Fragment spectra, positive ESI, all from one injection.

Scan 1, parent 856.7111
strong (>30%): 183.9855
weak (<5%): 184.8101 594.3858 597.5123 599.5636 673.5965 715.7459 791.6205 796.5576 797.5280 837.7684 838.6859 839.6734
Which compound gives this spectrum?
Tentative composition C50H99NO7P+. A better scan would help confirm this. Much of the strong signal is not assigned to this ion. Retention 1485 s.

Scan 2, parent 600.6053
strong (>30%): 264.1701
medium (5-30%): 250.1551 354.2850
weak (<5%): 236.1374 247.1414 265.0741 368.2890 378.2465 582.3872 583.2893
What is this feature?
Tentative composition C41H78NO+. A better scan would help confirm this. Much of the strong signal is not assigned to this ion. Retention 1486 s.

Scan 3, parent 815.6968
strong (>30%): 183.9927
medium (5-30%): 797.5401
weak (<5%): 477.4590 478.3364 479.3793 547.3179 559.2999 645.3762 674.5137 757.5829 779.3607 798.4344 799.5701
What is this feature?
Tentative composition C47H96N2O6P+. Retention 1487 s.

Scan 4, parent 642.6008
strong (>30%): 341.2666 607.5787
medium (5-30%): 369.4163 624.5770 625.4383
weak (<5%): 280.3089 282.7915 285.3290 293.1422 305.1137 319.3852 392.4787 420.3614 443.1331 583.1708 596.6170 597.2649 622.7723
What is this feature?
Tentative composition C39H80NO5+. Retention 1490 s.

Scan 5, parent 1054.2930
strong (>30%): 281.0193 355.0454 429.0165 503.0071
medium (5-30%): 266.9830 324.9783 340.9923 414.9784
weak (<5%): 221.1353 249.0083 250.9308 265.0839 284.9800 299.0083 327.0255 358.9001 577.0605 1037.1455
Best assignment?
Likely siloxane background ion. A better scan would help confirm this. (p = 0.93). Retention 1492 s.

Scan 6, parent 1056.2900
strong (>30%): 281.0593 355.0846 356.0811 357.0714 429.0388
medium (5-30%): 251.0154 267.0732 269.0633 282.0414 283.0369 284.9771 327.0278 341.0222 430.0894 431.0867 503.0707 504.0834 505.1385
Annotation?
Likely siloxane background ion. A better scan would help confirm this. (p = 0.93). Retention 1492 s.

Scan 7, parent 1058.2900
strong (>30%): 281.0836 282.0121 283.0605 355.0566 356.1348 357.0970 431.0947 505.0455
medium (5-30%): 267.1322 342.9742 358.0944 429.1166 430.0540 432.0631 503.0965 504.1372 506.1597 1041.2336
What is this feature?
Likely siloxane background ion. A better scan would help confirm this. (p = 0.93). Retention 1494 s.

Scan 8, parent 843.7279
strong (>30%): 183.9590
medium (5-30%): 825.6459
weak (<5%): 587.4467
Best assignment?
Tentative composition C49H100N2O6P+. A better scan would help confirm this. Much of the strong signal is not assigned to this ion. Retention 1495 s.

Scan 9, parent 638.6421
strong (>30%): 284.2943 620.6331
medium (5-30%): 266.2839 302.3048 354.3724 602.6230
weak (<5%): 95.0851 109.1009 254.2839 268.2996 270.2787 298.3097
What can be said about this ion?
Probably Cer 41:0;O2, C41H83NO3, as [M+H]+. (p = 0.82). Retention 1496 s.
Fragment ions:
- 620.6331 C41H82NO2+ (loss of H2O)
- 602.6230 C41H80NO+ (loss of 2 H2O)
- 354.3724 C23H48NO+
- 302.3048 C18H40NO2+
- 284.2943 C18H38NO+
- 266.2839 C18H36N+

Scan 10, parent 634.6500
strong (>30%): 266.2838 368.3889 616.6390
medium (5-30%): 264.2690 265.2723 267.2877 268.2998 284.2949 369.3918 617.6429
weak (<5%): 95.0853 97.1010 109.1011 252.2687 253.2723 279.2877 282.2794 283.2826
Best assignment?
Composition C42H84NO2+; not identified further. (p = 1.00). Retention 1501 s.
Fragment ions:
- 616.6390 C42H82NO+ (loss of H2O)
- 368.3889 C24H50NO+
- 284.2949 C18H38NO+
- 268.2998 C18H38N+
- 266.2838 C18H36N+
- 264.2690 C18H34N+
Structure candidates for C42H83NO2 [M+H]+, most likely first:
- N-[(E,2S,3R)-3-hydroxyoctadec-4-en-2-yl]tetracosanamide, CCCCCCCCCCCCCC=CC(O)C(C)NC(=O)CCCCCCCCCCCCCCCCCCCCCCC 0.30
- none of these 0.70

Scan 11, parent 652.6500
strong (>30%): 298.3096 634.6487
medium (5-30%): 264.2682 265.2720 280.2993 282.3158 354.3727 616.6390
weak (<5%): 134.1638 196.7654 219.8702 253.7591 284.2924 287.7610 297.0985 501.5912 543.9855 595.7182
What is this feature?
Tentative composition C42H84NO3+. The selected precursor is its M+2 isotope peak. Retention 1507 s.

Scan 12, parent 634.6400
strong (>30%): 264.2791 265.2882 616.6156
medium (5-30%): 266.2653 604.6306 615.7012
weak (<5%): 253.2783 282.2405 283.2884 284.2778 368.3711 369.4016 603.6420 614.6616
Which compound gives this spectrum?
A weak lead: Cer 42:1;O2, C42H83NO3, [M+H-H2O]+. The selected precursor is its M+2 isotope peak. (p = 0.63). Retention 1509 s.

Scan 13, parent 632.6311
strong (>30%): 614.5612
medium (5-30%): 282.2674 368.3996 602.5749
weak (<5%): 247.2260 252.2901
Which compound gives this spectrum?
Tentative composition C42H82NO2+. A better scan would help confirm this. Much of the strong signal is not assigned to this ion. Retention 1512 s.

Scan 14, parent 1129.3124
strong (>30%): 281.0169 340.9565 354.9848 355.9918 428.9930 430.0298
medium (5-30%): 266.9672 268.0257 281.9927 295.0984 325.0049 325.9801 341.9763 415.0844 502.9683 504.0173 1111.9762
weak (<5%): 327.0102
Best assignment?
Likely siloxane background ion. A better scan would help confirm this. (p = 0.93). Retention 1516 s.

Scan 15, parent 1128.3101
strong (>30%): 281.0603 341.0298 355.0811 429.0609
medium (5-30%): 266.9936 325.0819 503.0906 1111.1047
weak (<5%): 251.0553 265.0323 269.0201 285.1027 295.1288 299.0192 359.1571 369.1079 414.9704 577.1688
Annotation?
Likely siloxane background ion. A better scan would help confirm this. (p = 0.93). Retention 1517 s.

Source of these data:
Source: Homo sapiens
Acquired on: LTQ Velos ETD
Method: LC-MS/MS lipidomics positive mode
Material: blood plasma
Clinical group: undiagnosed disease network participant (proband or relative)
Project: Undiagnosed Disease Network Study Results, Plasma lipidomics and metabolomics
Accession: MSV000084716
